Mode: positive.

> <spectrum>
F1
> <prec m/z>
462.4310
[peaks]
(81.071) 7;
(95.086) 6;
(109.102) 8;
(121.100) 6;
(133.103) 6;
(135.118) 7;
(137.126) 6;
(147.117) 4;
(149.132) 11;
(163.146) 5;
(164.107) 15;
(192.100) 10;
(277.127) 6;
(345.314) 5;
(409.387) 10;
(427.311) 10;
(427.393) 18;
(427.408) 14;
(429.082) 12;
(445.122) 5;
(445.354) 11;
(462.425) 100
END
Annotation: Losses from the precursor: H2O + NH3 to 427.393. Small ions: 149.132 C11H17+, 147.117 C11H15+, 109.102 C8H13+, 95.086 C7H11+, 81.071 C6H9+. Elutes at 5.2 min.

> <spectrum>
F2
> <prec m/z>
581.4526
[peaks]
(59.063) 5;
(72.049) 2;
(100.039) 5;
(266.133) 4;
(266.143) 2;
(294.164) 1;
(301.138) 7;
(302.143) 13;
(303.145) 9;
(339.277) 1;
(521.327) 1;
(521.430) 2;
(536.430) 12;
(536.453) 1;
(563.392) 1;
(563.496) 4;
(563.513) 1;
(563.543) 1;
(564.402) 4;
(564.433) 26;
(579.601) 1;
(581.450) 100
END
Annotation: Losses from the precursor: CH3NO to 536.430. Small ions: 100.039 C4H6NO2+. Elutes at 5.2 min.

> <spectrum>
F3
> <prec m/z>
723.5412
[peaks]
(500.477) 1;
(540.473) 17;
(664.467) 24 <C36H68NNaO6P+>;
(721.239) 1;
(723.539) 100 <precursor>
END
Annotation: Tentatively the lipid SM 34:2;O2 (C39H77N2O6P, [M+Na]+). (p = 0.55). Elutes at 5.2 min.

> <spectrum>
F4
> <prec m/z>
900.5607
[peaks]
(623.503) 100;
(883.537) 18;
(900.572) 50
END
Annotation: C47H83NO13P+; most likely C47H79O13P as [M+NH4]+. No structure assigned. Likely class: Glycerophospholipids. (p = 0.90). Elutes at 5.3 min.

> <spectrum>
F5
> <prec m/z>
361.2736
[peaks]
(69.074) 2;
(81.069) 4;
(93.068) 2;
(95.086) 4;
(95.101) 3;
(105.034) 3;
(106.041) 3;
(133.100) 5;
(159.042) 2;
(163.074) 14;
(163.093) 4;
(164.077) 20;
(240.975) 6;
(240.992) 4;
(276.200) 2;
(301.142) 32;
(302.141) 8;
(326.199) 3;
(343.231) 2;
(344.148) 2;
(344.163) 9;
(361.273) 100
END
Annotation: Tentative composition C23H37O3+. This scan alone may not settle the call. Elutes at 5.3 min.

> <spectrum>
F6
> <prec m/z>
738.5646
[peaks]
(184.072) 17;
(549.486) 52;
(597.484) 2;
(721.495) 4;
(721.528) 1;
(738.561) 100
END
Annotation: Formula candidates: C46H76NO6+ (score 0.11, explains 82%). Elutes at 5.3 min.

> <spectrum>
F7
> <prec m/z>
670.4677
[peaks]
(119.085) 16 <C9H11+>;
(385.299) 3;
(413.328) 4;
(515.374) 3;
(533.352) 3;
(533.383) 6 <C32H53O6+>;
(635.532) 2;
(653.442) 100 <C40H61O7+>;
(670.462) 48 <precursor>
END
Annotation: C40H64NO7+; most likely C40H60O7 as [M+NH4]+. No structure assigned. (p = 0.79). Elutes at 5.4 min.
Chance of each structure for C40H60O7 [M+NH4]+: CCCCCCCCCCCCCCCCCC(=O)OCC(O)C1OC(c2ccc(C)cc2)OC2COC(c3ccc(C)cc3)OC21 0.30; CCCCCCCCCCCCCCCCCC(=O)OCC(O)C1OC(c2ccc(C)c(C)c2)OC2COC(c3ccccc3)OC21 (in silico) 0.03; CCCCCCCCCCCCCCCC(=O)OCC(O)C1OC(c2ccc(CC)cc2)OC2COC(c3ccc(CC)cc3)OC21 (in silico) 0.03; other 0.64

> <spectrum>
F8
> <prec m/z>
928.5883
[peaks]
(651.534) 100;
(870.604) 3;
(911.567) 16 <C49H84O13P+>;
(928.597) 36 <precursor>
END
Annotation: Tentatively the lipid PI 40:6 (C49H83O13P, [M+NH4]+). This scan alone may not settle the call. (p = 0.51). Elutes at 5.6 min.

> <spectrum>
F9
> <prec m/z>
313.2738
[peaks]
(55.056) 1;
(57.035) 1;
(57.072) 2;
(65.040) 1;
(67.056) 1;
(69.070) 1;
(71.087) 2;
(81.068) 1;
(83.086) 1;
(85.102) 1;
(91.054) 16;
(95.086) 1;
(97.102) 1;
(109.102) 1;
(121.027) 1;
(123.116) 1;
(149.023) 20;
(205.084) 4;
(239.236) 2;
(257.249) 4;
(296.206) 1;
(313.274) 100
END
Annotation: The ion is C19H37O3+. Elutes at 5.6 min.

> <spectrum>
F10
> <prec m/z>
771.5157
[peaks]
(184.073) 1;
(313.273) 4 <C19H37O3+>;
(335.255) 1 <C19H36NaO3+>;
(339.290) 4 <C21H39O3+>;
(361.271) 1;
(433.233) 13;
(459.248) 16;
(753.510) 1;
(753.556) 1;
(771.518) 100 <precursor>
END
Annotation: Tentative composition C40H77NaO10P+. Elutes at 5.6 min.

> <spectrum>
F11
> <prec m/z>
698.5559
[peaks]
(250.252) 3;
(262.252) 39 <C18H32N+>;
(280.263) 4 <C18H34NO+>;
(488.487) 2;
(500.484) 13 <C34H62NO+>;
(502.500) 3;
(518.492) 50 <C34H64NO2+>;
(536.503) 7 <C34H66NO3+>;
(680.545) 100 <C40H74NO7+>;
(698.557) 56 <precursor>
END
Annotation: Tentatively the lipid HexCer 34:2;O2 (C40H75NO8, [M+H]+). (p = 0.52). Elutes at 5.6 min.

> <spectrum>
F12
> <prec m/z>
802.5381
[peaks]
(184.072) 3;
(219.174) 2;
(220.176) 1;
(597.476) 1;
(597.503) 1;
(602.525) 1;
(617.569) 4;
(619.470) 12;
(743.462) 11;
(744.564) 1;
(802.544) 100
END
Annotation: Losses from the precursor: C3H9N to 743.462. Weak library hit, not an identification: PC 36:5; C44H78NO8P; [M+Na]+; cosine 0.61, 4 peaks. Elutes at 5.6 min.

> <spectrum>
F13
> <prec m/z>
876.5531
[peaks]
(101.107) 4;
(102.127) 3 <C6H16N+>;
(313.263) 2;
(339.287) 43;
(547.410) 1;
(577.521) 6;
(599.504) 7 <C39H67O4+>;
(603.536) 4;
(615.526) 2;
(616.529) 3;
(693.485) 11;
(693.519) 2;
(757.527) 3;
(775.551) 8;
(816.492) 3 <C47H72NNaO7P+>;
(816.528) 2 <C48H76NNaO6P+>;
(817.430) 1;
(817.485) 9;
(841.591) 1;
(858.632) 2;
(859.428) 2;
(876.551) 100 <precursor>
END
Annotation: C50H80NNaO8P+; most likely C50H80NO8P as [M+Na]+. No structure assigned. Likely class: Glycerophospholipids. This scan alone may not settle the call. (p = 0.84). Elutes at 5.6 min.

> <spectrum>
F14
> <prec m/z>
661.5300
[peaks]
(264.267) 12 <C18H34N+>;
(280.263) 5 <C18H34NO+>;
(502.497) 38 <C34H64NO+>;
(520.509) 100 <C34H66NO2+>;
(600.472) 5 <C34H67NO5P+>;
(643.517) 15 <C36H72N2O5P+>;
(661.528) 64 <precursor>
END
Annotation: Likely the lipid PE-Cer 34:1;O2 (C36H73N2O6P, [M+H]+). (p = 0.73). Elutes at 5.9 min.

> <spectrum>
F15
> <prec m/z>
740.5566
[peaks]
(184.073) 19 <C5H15NO4P+>;
(313.276) 4;
(314.277) 5;
(315.279) 3;
(597.484) 10;
(598.488) 15;
(599.496) 100
END
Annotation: Tentative composition C42H79NO7P+. This scan alone may not settle the call. (p = 0.83). Elutes at 5.9 min.

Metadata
Source: Mus musculus
Treatment: palmitate + oleate
Method: QTOF positive mode
Material: macrophages
Genotype: wild type
Project: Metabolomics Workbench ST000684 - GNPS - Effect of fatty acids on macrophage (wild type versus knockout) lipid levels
